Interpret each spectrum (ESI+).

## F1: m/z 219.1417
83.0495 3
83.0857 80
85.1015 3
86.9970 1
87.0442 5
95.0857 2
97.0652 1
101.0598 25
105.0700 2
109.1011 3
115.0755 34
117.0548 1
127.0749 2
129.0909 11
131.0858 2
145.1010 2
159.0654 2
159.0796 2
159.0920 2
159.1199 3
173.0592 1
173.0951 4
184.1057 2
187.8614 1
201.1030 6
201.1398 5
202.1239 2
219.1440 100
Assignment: Ranked ion formulas (unconfirmed): C11H23O2S+ (66% of fragment height). Top candidate: [M+H]+ of C11H22O2S. Under C11H23O2S+: fragments: 129.0909 C7H13O2+, 115.0755 C6H11O2+, 101.0598 C5H9O2+, 87.0442 C4H7O2+, 83.0857 C6H11+. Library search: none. RT = 208 s

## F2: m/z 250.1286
85.0285 2
87.0079 3
87.0443 20 C4H7O2+ (C6H13NO4 lost)
91.0544 2
99.0078 3
111.0442 5 C6H7O2+ (C4H13NO4 lost)
129.0548 8 C6H9O3+ (C4H11NO3 lost)
139.0392 1
157.0499 38 C7H9O4+ (C3H11NO2 lost)
215.0919 100 C10H15O5+ (H2O + NH3 lost)
232.1338 1
Assignment: Ion formula probably C10H20NO6+. Estimated probability 0.81. RT = 208 s.
Ranked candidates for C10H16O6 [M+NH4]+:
11% CC1(C)OC2C(CO)(COC(=O)C2(C)O)O1
89% other

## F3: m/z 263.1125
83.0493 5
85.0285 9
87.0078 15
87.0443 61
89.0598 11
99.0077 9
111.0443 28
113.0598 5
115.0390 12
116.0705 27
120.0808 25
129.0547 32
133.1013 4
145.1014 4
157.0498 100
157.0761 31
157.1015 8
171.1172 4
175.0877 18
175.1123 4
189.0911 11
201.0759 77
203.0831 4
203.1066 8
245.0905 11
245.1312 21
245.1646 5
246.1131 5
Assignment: Fragments with one fitting formula: 157.0761 C10H9N2+, 157.0498 C7H9O4+, 129.0547 C6H9O3+, 120.0808 C8H10N+, 116.0705 C5H10NO2+, 115.0390 C5H7O3+, 113.0598 C6H9O2+, 111.0443 C6H7O2+, 99.0077 C4H3O3+, 89.0598 C4H9O2+, 87.0443 C4H7O2+, 87.0078 C3H3O3+, 85.0285 C4H5O2+. Possible markers: 120.0808 (phenylalanine immonium). Formula: undetermined. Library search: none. RT = 205 s

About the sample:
Source given for the study: environmental samples
Instrument: Q Exactive
Sample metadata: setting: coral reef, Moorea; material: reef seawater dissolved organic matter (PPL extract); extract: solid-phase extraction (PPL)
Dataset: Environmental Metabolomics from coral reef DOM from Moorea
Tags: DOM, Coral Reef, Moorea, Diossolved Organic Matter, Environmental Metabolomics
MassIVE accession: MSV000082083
